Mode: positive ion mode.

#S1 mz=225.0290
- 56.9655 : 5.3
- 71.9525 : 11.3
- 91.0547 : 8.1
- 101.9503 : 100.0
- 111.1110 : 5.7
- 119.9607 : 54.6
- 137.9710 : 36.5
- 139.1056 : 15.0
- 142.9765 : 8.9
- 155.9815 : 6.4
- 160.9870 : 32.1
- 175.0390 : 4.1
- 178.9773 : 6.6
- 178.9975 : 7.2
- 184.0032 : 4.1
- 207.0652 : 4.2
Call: Likely inorganic or metal-containing ion. RT = 10.4 min

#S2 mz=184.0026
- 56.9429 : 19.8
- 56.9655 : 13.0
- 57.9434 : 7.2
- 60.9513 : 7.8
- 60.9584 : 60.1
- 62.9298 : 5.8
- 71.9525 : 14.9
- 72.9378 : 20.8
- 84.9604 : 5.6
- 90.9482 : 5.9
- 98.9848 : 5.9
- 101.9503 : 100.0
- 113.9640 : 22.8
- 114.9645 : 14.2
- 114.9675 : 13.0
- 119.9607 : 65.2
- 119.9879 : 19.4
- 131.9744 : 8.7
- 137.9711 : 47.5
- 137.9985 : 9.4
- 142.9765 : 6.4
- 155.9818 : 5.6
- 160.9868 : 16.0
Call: Likely inorganic or metal-containing ion. RT = 10.2 min

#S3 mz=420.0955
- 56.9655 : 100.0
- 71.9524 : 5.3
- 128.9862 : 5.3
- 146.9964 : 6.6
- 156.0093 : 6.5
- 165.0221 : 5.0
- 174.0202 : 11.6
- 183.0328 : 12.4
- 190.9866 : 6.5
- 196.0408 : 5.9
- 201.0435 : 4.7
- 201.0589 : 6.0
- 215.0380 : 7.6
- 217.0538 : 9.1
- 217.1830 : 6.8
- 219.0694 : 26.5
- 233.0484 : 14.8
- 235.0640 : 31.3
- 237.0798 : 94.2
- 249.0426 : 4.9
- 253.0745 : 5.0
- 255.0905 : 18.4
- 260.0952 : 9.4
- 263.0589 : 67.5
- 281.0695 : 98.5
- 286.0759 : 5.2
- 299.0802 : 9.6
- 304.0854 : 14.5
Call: Probably not a sample metabolite as such: calcium adduct ion, CaC18H22NO8+. RT = 10.3 min

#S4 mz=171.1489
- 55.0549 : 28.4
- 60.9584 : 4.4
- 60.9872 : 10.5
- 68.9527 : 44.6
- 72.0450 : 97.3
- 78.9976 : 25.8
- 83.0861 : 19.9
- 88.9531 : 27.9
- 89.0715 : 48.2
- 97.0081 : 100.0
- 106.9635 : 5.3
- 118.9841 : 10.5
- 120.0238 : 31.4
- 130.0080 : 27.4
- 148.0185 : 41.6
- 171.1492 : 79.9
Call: Composition C9H19N2O+; not identified further. Some main peaks are unassigned, so the spectrum may be mixed. RT = 10.2 min

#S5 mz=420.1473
- 95.0108 : 6.2 "C3H4NaO2+"
- 113.0213 : 8.5 "C3H6NaO3+"
- 149.0235 : 4.5 "C8H5O3+"
- 185.0422 : 100.0
- 201.0367 : 11.4
- 203.0527 : 4.5
- 217.1907 : 6.8
- 219.0298 : 54.2
- 221.0510 : 6.2
- 224.1079 : 28.8
- 258.0956 : 35.2
- 420.1484 : 29.2 "precursor"
Call: Tentatively 8-methylthiooctylglucosinolate, CSCCCCCCCCC(=NO)SC1OC(CO)C(O)C(O)C1O (C16H31NO6S2, [M+Na]+). Class: Organooxygen compounds. RT = 10.5 min.
Candidates for C16H31NO6S2 [M+Na]+, with the chance of each: 53% 8-methylthiooctylglucosinolate, CSCCCCCCCCC(=NO)SC1OC(CO)C(O)C(O)C1O | 47% not listed

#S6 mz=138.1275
- 55.0549 : 7.7 "C4H7+ (C5H9N lost)"
- 55.9351 : 36.7
- 56.0501 : 3.6 "C3H6N+ (C6H10 lost)"
- 58.0658 : 2.1 "C3H8N+ (C6H8 lost)"
- 67.0549 : 10.7 "C5H7+ (C4H9N lost)"
- 69.0706 : 2.5 "C5H9+ (C4H7N lost)"
- 70.0657 : 5.2 "C4H8N+ (C5H8 lost)"
- 72.0814 : 2.3 "C4H10N+ (C5H6 lost)"
- 79.0548 : 15.3 "C6H7+ (C3H9N lost)"
- 80.0501 : 1.8 "C5H6N+ (C4H10 lost)"
- 81.0704 : 12.7 "C6H9+ (C3H7N lost)"
- 82.0657 : 14.4 "C5H8N+ (C4H8 lost)"
- 83.0736 : 3.0
- 84.0814 : 2.1 "C5H10N+ (C4H6 lost)"
- 91.0547 : 3.8
- 93.0703 : 22.1 "C7H9+ (C2H7N lost)"
- 95.0496 : 3.2
- 95.0861 : 6.6 "C7H11+ (C2H5N lost)"
- 96.0813 : 14.4 "C6H10N+ (C3H6 lost)"
- 108.0812 : 3.2 "C7H10N+ (C2H6 lost)"
- 109.0890 : 3.4
- 110.0968 : 3.4 "C7H12N+ (C2H4 lost)"
- 114.9718 : 2.4
- 120.0445 : 1.5
- 121.1014 : 8.4 "C9H13+ (NH3 lost)"
- 128.9509 : 20.3
- 138.1277 : 100.0 "precursor"
Call: Composition C9H16N+; not identified further. Possibly formed in the source. RT = 10.5 min

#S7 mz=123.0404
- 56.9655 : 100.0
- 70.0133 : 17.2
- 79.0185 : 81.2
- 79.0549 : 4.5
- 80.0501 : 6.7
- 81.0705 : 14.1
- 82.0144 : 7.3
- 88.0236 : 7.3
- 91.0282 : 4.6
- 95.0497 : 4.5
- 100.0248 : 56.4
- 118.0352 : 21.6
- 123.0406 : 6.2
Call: Formula: undetermined. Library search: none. RT = 10.3 min

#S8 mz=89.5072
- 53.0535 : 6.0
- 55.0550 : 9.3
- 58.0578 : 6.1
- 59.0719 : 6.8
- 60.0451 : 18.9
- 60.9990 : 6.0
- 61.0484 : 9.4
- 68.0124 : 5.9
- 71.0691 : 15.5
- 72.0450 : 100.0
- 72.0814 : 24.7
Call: Formula: undetermined. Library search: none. RT = 10.4 min

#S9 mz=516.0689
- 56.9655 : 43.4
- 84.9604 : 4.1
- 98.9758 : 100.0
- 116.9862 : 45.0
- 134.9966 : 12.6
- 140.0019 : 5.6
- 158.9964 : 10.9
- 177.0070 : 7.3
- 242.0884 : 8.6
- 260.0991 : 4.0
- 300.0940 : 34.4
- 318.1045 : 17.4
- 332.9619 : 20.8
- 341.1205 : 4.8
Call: Probably not a sample metabolite as such: calcium adduct ion, CaC18H23N3O10Cl+. RT = 10.5 min

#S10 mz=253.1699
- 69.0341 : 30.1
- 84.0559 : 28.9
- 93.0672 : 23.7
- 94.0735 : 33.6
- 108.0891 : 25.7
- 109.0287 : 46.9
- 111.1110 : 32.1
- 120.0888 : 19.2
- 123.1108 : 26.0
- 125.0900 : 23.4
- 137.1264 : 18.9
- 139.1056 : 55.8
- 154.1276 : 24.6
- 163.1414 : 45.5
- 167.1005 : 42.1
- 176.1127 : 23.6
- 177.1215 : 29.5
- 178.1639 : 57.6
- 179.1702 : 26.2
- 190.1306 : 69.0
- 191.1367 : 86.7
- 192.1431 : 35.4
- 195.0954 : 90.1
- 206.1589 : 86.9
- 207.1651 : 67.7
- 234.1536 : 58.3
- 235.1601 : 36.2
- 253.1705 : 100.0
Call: Neutral losses: H2O to 235.1601, CH2O2 to 207.1651. Formula: undetermined. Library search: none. RT = 10.4 min

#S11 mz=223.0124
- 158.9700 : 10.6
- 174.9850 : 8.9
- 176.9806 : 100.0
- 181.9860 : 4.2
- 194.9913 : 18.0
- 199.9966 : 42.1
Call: Likely metal adduct ion. RT = 10.5 min

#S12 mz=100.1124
- 55.0185 : 4.4
- 55.0549 : 82.4 "C4H7+ (C2H7N lost)"
- 56.0138 : 6.2
- 56.0502 : 7.6 "C3H6N+ (C3H8 lost)"
- 57.0454 : 53.2
- 57.0705 : 7.2 "C4H9+ (C2H5N lost)"
- 58.0658 : 9.5 "C3H8N+ (C3H6 lost)"
- 71.0736 : 6.2
- 72.0451 : 9.2
- 72.0814 : 19.8 "C4H10N+ (C2H4 lost)"
- 82.0293 : 5.3
- 82.0657 : 8.7
- 83.0134 : 13.6
- 83.0245 : 100.0
- 83.0861 : 72.9 "C6H11+ (NH3 lost)"
- 100.1125 : 64.3 "precursor"
Call: Ion formula probably C6H14N+. RT = 10.4 min

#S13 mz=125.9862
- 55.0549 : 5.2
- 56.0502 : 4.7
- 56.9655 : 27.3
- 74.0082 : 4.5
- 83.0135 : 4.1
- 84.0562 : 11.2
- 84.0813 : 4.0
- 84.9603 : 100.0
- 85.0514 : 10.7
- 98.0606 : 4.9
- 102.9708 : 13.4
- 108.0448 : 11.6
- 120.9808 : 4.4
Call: Probably not a sample metabolite as such: calcium adduct ion, CaC3H4NO2+. RT = 10.3 min

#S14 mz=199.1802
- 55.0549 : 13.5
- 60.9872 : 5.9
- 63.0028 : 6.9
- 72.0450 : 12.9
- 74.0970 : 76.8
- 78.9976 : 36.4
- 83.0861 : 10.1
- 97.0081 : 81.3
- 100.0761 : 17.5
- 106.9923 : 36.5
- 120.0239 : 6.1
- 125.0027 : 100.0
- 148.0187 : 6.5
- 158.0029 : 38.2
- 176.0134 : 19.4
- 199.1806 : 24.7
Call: Ion formula probably C11H23N2O+. Some main peaks are unassigned, so the spectrum may be mixed. RT = 10.4 min

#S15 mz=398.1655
- 55.0549 : 56.9 "C4H7+"
- 57.0341 : 12.8 "C3H5O+"
- 61.0113 : 23.8 "C2H5S+"
- 61.0290 : 14.7 "C2H5O2+"
- 67.0549 : 34.2 "C5H7+"
- 69.0341 : 27.2 "C4H5O+"
- 69.0705 : 69.7 "C5H9+"
- 71.9909 : 10.4 "C2H2NS+"
- 79.0548 : 52.3 "C6H7+"
- 80.9833 : 14.3 "CH5S2+"
- 81.0341 : 11.4 "C5H5O+"
- 81.0705 : 25.5 "C6H9+"
- 82.0657 : 44.9 "C5H8N+"
- 84.0813 : 11.3 "C5H10N+"
- 85.0290 : 73.0 "C4H5O2+"
- 87.0268 : 14.1 "C4H7S+"
- 91.0547 : 17.7 "C7H7+"
- 93.0704 : 86.8 "C7H9+"
- 95.0497 : 11.6 "C6H7O+"
- 95.0859 : 30.1 "C7H11+"
- 96.0812 : 38.9 "C6H10N+"
- 97.0288 : 19.8 "C5H5O2+"
- 121.1014 : 37.6 "C9H13+"
- 127.0393 : 11.0 "C6H7O3+"
- 138.1278 : 100.0 "C9H16N+"
- 155.0888 : 24.7 "C9H15S+"
- 170.0997 : 16.9 "C9H16NS+"
- 236.1135 : 12.7
Call: Tentatively 8-methylthiooctylglucosinolate, CSCCCCCCCCC(=NO)SC1OC(CO)C(O)C(O)C1O or a related isomer (C16H31NO6S2, [M+H]+). RT = 10.5 min.
Candidates for C16H31NO6S2 [M+H]+, with the chance of each: 31% 8-methylthiooctylglucosinolate, CSCCCCCCCCC(=NO)SC1OC(CO)C(O)C(O)C1O | 69% not listed

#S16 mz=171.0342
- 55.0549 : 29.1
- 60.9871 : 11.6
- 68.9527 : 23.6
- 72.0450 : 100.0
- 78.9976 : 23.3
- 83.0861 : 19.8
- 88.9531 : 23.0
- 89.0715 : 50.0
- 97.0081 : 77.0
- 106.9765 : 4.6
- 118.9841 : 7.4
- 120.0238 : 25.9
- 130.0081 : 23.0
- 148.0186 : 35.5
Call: Fragments with one fitting formula: 55.0549 C4H7+. Formula: undetermined. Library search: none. RT = 10.5 min

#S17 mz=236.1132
- 55.0549 : 83.5 "C4H7+ (C6H15NOS2 lost)"
- 56.0502 : 10.7 "C3H6N+ (C7H16OS2 lost)"
- 61.0113 : 37.5 "C2H5S+ (C8H17NOS lost)"
- 67.0549 : 56.1 "C5H7+ (C5H15NOS2 lost)"
- 69.0705 : 97.4 "C5H9+ (C5H13NOS2 lost)"
- 70.0657 : 10.9 "C4H8N+ (C6H14OS2 lost)"
- 71.9909 : 16.5 "C2H2NS+ (C8H20OS lost)"
- 79.0548 : 63.1 "C6H7+ (C4H15NOS2 lost)"
- 80.0500 : 7.4 "C5H6N+ (C5H16OS2 lost)"
- 80.9833 : 10.9 "CH5S2+ (C9H17NO lost)"
- 81.0580 : 7.0
- 81.0705 : 28.7 "C6H9+ (C4H13NOS2 lost)"
- 82.0657 : 49.9 "C5H8N+ (C5H14OS2 lost)"
- 84.0813 : 8.6 "C5H10N+ (C5H12OS2 lost)"
- 87.0268 : 23.1 "C4H7S+ (C6H15NOS lost)"
- 91.0547 : 22.2 "C7H7+ (C3H15NOS2 lost)"
- 93.0704 : 100.0 "C7H9+ (C3H13NOS2 lost)"
- 95.0496 : 15.5 "C6H7O+ (C4H15NS2 lost)"
- 95.0860 : 37.4 "C7H11+ (C3H11NOS2 lost)"
- 96.0812 : 48.8 "C6H10N+ (C4H12OS2 lost)"
- 108.0811 : 13.1 "C7H10N+ (C3H12OS2 lost)"
- 110.0967 : 7.7 "C7H12N+ (C3H10OS2 lost)"
- 114.0376 : 8.3 "C5H8NS+ (C5H14OS lost)"
- 121.1014 : 25.5 "C9H13+ (CH9NOS2 lost)"
- 137.1199 : 7.3
- 138.1278 : 33.6 "C9H16N+ (CH6OS2 lost)"
- 143.0889 : 10.2 "C8H15S+ (C2H7NOS lost)"
- 155.0889 : 20.2 "C9H15S+ (CH7NOS lost)"
Call: Ion formula probably C10H22NOS2+. RT = 10.5 min.
Candidates for C10H21NOS2 [M+H]+, with the chance of each: 41% 9-[(methylthio)nonyl]thiohydroximic acid, CSCCCCCCCCC(S)=NO | 59% not listed

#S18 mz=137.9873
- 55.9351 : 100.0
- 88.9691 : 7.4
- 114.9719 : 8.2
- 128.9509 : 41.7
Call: Likely inorganic or metal-containing ion. RT = 10.4 min

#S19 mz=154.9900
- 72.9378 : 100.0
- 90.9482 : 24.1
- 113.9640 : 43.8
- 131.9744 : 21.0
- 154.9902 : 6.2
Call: Likely inorganic or metal-containing ion. RT = 10.4 min

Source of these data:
Species: Arabidopsis thaliana
Mass spectrometer: Q Exactive
Run details: treatment: wounding; time: 3 h after wounding; extract: methanol-water (1:1); method: C18 reverse phase, positive ESI, Q Exactive; setting: far-red enriched light; genotype: wild type (Col); material: leaves
Data set: Athaliana WT mutant 0-6h positive mode
